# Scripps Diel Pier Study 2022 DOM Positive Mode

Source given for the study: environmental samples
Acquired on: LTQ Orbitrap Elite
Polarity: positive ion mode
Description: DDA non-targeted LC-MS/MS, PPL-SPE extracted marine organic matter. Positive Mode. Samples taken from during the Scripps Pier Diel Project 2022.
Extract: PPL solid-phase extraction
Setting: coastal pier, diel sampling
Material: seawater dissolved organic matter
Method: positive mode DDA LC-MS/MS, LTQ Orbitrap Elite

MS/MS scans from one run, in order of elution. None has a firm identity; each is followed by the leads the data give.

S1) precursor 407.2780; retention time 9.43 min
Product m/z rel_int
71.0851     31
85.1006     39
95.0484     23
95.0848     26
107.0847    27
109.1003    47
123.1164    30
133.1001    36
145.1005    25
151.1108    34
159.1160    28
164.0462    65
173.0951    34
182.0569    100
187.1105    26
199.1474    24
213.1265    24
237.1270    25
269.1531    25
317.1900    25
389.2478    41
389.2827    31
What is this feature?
C24H39O5+; most likely C24H38O5 as [M+H]+. No structure assigned. Estimated probability 0.84.
Fragment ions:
- 213.1265 = C15H17O+ (loss of C9H22O4)
- 199.1474 = C15H19+
- 187.1105 = C13H15O+
- 182.0569 = C9H10O4+•
- 173.0951 = C12H13O+
- 164.0462 = C9H8O3+•
- 159.1160 = C12H15+
- 151.1108 = C10H15O+
- 145.1005 = C11H13+
- 133.1001 = C10H13+
- 123.1164 = C9H15+
- 109.1003 = C8H13+
- 107.0847 = C8H11+
- 95.0848 = C7H11+
- 95.0484 = C6H7O+
- 85.1006 = C6H13+
- 71.0851 = C5H11+

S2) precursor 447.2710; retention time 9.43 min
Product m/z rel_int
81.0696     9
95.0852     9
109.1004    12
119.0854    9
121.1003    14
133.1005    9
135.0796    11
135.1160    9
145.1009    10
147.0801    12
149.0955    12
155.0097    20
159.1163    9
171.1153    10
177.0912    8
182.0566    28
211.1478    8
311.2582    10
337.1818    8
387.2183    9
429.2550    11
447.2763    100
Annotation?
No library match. No confident formula. By mass alone: 159.1163 C12H15+, 149.0955 C10H13O+, 145.1009 C11H13+, 135.1160 C10H15+, 135.0796 C9H11O+, 133.1005 C10H13+, 121.1003 C9H13+, 119.0854 C9H11+, 109.1004 C8H13+, 95.0852 C7H11+, 81.0696 C6H9+.

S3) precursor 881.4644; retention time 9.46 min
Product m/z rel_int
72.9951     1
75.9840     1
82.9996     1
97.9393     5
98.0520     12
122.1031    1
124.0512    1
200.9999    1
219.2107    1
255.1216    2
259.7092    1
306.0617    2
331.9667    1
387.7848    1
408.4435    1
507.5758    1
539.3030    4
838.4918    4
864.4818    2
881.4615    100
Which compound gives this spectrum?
Ion formula C47H70NaO14+; adduct and structure open. This ion alone may not settle the call.

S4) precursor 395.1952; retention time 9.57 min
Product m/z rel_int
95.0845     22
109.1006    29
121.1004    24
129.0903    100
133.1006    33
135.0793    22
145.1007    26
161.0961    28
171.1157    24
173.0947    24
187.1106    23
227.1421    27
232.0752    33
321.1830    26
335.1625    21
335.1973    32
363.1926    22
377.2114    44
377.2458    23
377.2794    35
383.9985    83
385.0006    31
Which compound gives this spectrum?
Best ion formula, uncertain: C23H27N2O4+. This scan alone may not settle the call. Estimated probability 0.77.
Fragment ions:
- 335.1625 = C22H23O3+ (loss of CH4N2O)
- 321.1830 = C22H25O2+ (loss of CH2N2O2)
- 232.0752 = C16H10NO+ (loss of C7H17NO3)
- 227.1421 = C16H19O+ (loss of C7H8N2O3)
- 187.1106 = C13H15O+
- 173.0947 = C12H13O+
- 171.1157 = C13H15+
- 161.0961 = C11H13O+
- 145.1007 = C11H13+
- 135.0793 = C9H11O+
- 133.1006 = C10H13+
- 129.0903 = C7H13O2+
- 121.1004 = C9H13+
- 109.1006 = C8H13+
- 95.0845 = C7H11+

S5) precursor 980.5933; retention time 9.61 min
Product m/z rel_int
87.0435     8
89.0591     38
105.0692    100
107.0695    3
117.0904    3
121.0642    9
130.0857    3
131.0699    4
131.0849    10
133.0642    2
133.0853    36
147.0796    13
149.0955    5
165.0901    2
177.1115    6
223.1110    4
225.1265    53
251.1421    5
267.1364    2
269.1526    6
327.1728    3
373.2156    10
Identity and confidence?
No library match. No confident formula. By mass alone: 149.0955 C10H13O+, 133.0853 C6H13O3+, 131.0849 C10H11+, 121.0642 C8H9O+, 105.0692 C8H9+, 89.0591 C4H9O2+, 87.0435 C4H7O2+.

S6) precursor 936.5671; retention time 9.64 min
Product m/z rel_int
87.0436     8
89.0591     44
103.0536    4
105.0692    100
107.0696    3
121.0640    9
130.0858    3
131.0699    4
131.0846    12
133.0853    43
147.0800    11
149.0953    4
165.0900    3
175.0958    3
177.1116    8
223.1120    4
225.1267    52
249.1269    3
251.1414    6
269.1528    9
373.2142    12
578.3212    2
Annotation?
Best ion formula, uncertain: C50H82NO15+. Estimated probability 0.53.
Fragment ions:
- 373.2142 = C26H29O2+
- 269.1528 = C18H21O2+
- 251.1414 = C18H19O+
- 225.1267 = C16H17O+
- 177.1116 = C8H17O4+
- 147.0800 = C10H11O+
- 133.0853 = C6H13O3+
- 131.0846 = C10H11+
- 131.0699 = C6H11O3+
- 121.0640 = C8H9O+
- 105.0692 = C8H9+
- 89.0591 = C4H9O2+
- 87.0436 = C4H7O2+

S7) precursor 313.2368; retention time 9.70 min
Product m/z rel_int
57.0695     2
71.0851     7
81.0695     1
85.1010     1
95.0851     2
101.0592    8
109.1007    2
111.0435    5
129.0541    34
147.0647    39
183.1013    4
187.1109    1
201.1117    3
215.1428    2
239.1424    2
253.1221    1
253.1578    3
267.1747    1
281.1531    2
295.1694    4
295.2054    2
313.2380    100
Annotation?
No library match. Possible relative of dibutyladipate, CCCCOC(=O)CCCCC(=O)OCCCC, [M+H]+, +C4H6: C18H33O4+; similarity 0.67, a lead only. Tentative formulas, best first: C18H33O4+ 0.79. The first would be C18H32O4 as [M+H]+. Assuming C18H33O4+: assigned ions: 215.1428 C15H19O+, 201.1117 C10H17O4+, 183.1013 C10H15O3+, 147.0647 C6H11O4+, 129.0541 C6H9O3+, 111.0435 C6H7O2+, 109.1007 C8H13+, 101.0592 C5H9O2+, 95.0851 C7H11+, 71.0851 C5H11+, 57.0695 C4H9+.

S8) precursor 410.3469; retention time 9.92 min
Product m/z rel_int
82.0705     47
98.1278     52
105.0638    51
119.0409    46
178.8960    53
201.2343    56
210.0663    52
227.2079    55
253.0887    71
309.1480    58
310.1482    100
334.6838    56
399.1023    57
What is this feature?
Ion formula C21H48NO6+; adduct and structure open. This scan alone may not settle the call.

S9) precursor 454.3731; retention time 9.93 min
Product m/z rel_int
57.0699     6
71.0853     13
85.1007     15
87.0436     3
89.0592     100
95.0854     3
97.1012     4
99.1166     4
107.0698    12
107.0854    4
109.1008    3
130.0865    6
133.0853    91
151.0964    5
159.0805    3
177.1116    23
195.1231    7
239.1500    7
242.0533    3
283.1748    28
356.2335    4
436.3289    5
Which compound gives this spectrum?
Tentatively CCCCCCCCCCCOCCOCCOCCOCCOCCOCCO or a related isomer (C23H48O7, [M+NH4]+). Likely class: Organooxygen compounds. Estimated probability 0.63.
Candidates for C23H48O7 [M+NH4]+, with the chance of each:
- CCCCCCCCCCCOCCOCCOCCOCCOCCOCCO: 0.63
- something else: 0.37
Fragment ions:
- 283.1748 = C12H27O7+ (loss of C11H25N)
- 177.1116 = C8H17O4+
- 151.0964 = C6H15O4+
- 133.0853 = C6H13O3+
- 107.0854 = C8H11+
- 107.0698 = C4H11O3+
- 99.1166 = C7H15+
- 97.1012 = C7H13+
- 89.0592 = C4H9O2+
- 85.1007 = C6H13+
- 71.0853 = C5H11+
- 57.0699 = C4H9+

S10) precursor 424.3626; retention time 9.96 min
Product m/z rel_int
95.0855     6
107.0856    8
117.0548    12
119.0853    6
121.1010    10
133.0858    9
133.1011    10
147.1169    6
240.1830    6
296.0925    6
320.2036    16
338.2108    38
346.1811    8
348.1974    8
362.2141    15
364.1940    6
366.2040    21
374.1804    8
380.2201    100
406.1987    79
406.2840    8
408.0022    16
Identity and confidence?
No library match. No confident formula. By mass alone: 133.1011 C10H13+, 133.0858 C6H13O3+, 121.1010 C9H13+, 119.0853 C9H11+, 95.0855 C7H11+.

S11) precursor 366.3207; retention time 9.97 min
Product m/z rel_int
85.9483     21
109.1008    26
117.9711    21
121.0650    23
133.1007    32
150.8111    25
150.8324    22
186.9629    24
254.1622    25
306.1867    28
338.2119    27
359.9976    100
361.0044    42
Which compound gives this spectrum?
Ion formula C19H44NO5+; adduct and structure open. This scan alone may not settle the call.

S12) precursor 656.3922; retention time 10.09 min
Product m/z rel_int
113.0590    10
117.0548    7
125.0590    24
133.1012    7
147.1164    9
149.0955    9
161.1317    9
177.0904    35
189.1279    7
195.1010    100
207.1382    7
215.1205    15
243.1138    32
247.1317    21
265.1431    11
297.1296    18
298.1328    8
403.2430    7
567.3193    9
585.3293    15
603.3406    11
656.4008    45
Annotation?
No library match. No confident formula. By mass alone: 161.1317 C12H17+, 149.0955 C10H13O+, 147.1164 C11H15+, 125.0590 C7H9O2+, 113.0590 C6H9O2+.

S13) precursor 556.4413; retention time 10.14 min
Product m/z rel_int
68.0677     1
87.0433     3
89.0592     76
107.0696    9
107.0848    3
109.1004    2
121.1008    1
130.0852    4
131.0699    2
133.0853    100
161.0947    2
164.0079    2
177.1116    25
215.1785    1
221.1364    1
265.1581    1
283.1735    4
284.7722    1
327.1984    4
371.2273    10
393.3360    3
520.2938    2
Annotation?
Tentatively Octaethylene glycol monododecyl ether, CCCCCCCCCCCCOCCOCCOCCOCCOCCOCCOCCOCCO or a related isomer (C28H58O9, [M+NH4]+). Estimated probability 0.70.
Candidates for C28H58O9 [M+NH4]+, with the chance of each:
- Octaethylene glycol monododecyl ether, CCCCCCCCCCCCOCCOCCOCCOCCOCCOCCOCCOCCO: 0.70
- something else: 0.30
Fragment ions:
- 177.1116 = C8H17O4+
- 133.0853 = C6H13O3+
- 107.0696 = C4H11O3+
- 89.0592 = C4H9O2+

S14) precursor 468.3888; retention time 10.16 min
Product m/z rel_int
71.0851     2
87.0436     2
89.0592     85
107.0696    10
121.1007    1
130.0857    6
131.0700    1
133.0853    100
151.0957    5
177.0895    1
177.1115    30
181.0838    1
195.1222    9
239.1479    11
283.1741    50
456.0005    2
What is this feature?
C24H54NO7+; most likely C24H50O7 as [M+NH4]+. No structure assigned. Likely class: Organooxygen compounds. Estimated probability 0.84.
Candidates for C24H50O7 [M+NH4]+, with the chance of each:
- Hexaethylene glycol monododecyl ether, CCCCCCCCCCCCOCCOCCOCCOCCOCCOCCO: 0.21
- CCCCCCCCCCC(C)OCCOCCOCCOCCOCCOCCO (in silico): 0.05
- something else: 0.74
Fragment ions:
- 283.1741 = C12H27O7+ (loss of C12H27N)
- 239.1479 = C10H23O6+
- 195.1222 = C8H19O5+
- 151.0957 = C6H15O4+
- 107.0696 = C4H11O3+

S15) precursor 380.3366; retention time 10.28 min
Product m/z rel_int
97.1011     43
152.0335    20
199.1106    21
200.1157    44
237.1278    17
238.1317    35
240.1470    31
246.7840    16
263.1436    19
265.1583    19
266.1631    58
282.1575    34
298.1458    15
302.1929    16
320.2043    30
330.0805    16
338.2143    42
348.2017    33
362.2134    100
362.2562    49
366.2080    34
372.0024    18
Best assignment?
Best ion formula, uncertain: C20H46NO5+. This scan alone may not settle the call.

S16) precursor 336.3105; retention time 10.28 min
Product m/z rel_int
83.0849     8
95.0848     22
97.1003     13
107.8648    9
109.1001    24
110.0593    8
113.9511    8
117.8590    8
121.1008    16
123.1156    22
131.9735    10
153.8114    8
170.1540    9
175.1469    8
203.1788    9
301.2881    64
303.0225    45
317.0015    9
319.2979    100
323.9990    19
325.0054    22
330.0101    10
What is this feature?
Best ion formula, uncertain: C18H42NO4+. This scan alone may not settle the call.

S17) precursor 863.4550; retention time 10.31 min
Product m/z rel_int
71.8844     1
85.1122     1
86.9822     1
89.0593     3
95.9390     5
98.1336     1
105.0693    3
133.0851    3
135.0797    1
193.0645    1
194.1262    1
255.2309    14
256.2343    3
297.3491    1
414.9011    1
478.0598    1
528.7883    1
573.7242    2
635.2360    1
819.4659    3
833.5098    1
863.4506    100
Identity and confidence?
C47H68NaO13+; most likely C47H68O13 as [M+Na]+. No structure assigned. This ion alone may not settle the call. Estimated probability 0.89.
Fragment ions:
- 863.4506 = precursor
- 255.2309 = C16H31O2+
- 193.0645 = C14H9O+
- 135.0797 = C9H11O+
- 105.0693 = C8H9+

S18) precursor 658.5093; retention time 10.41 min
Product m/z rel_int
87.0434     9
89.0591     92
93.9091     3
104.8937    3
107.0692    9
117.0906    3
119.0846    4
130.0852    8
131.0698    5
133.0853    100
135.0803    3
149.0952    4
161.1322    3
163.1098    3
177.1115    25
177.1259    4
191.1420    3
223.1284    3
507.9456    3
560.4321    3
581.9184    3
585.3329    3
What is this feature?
C33H72NO11+; most likely C33H68O11 as [M+NH4]+. No structure assigned. Likely class: Organooxygen compounds. Estimated probability 0.75.
Candidates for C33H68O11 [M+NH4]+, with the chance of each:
- C13-Alcohol-10-ethoxylate, CCCCCCCCCCCCCOCCOCCOCCOCCOCCOCCOCCOCCOCCOCCO: 0.22
- CCCCCCCCCCCC(C)OCCOCCOCCOCCOCCOCCOCCOCCOCCOCCO: 0.20
- CC(C)CCCCCCCCCCOCCOCCOCCOCCOCCOCCOCCOCCOCCOCCO: 0.05
- something else: 0.53
Fragment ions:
- 177.1115 = C8H17O4+
- 133.0853 = C6H13O3+
- 131.0698 = C6H11O3+
- 107.0692 = C4H11O3+
- 89.0591 = C4H9O2+
- 87.0434 = C4H7O2+

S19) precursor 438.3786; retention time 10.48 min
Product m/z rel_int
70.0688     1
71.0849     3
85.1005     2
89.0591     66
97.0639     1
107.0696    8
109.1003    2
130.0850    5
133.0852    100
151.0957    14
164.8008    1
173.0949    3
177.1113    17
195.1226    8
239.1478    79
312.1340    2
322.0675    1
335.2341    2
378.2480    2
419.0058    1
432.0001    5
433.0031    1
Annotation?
C23H52NO6+; most likely C23H48O6 as [M+NH4]+. No structure assigned. Estimated probability 0.88.
Candidates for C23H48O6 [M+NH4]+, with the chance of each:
- 2-[2-[2-[2-(2-tridecoxyethoxy)ethoxy]ethoxy]ethoxy]ethanol, CCCCCCCCCCCCCOCCOCCOCCOCCOCCO: 0.20
- CCCCCCCCCCCC(C)OCCOCCOCCOCCOCCO (in silico): 0.11
- something else: 0.69
Fragment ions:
- 239.1478 = C10H23O6+ (loss of C13H29N)
- 195.1226 = C8H19O5+
- 151.0957 = C6H15O4+
- 107.0696 = C4H11O3+

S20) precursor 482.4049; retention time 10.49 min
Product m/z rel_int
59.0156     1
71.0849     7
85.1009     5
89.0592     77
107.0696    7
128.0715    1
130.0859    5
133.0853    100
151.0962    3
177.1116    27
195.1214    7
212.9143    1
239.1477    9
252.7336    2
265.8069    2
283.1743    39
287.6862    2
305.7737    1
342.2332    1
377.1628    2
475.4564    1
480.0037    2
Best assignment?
C25H56NO7+; most likely C25H52O7 as [M+NH4]+. No structure assigned. Estimated probability 0.88.
Candidates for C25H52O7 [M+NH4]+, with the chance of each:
- CCCCCCCCCCCCCOCCOCCOCCOCCOCCOCCO: 0.19
- CCCCCCCCCCCC(C)OCCOCCOCCOCCOCCOCCO (in silico): 0.08
- something else: 0.73
Fragment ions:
- 283.1743 = C12H27O7+ (loss of C13H29N)
- 239.1477 = C10H23O6+
- 195.1214 = C8H19O5+
- 107.0696 = C4H11O3+
- 85.1009 = C6H13+
- 71.0849 = C5H11+

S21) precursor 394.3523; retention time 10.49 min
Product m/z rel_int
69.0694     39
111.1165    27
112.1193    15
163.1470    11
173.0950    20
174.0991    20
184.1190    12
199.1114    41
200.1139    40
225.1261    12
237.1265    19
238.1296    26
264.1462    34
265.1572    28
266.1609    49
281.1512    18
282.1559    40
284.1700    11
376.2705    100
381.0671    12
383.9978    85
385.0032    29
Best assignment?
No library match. No confident formula. By mass alone: 173.0950 C12H13O+, 163.1470 C12H19+, 111.1165 C8H15+, 69.0694 C5H9+.

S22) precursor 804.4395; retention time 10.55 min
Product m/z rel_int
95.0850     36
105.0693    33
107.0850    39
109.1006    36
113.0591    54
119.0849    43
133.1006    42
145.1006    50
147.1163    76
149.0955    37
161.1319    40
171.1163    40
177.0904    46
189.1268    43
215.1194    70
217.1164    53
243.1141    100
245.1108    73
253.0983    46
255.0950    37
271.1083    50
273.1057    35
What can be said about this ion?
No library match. No confident formula. By mass alone: 171.1163 C13H15+, 161.1319 C12H17+, 149.0955 C10H13O+, 147.1163 C11H15+, 145.1006 C11H13+, 133.1006 C10H13+, 119.0849 C9H11+, 113.0591 C6H9O2+, 109.1006 C8H13+, 107.0850 C8H11+, 105.0693 C8H9+, 95.0850 C7H11+.
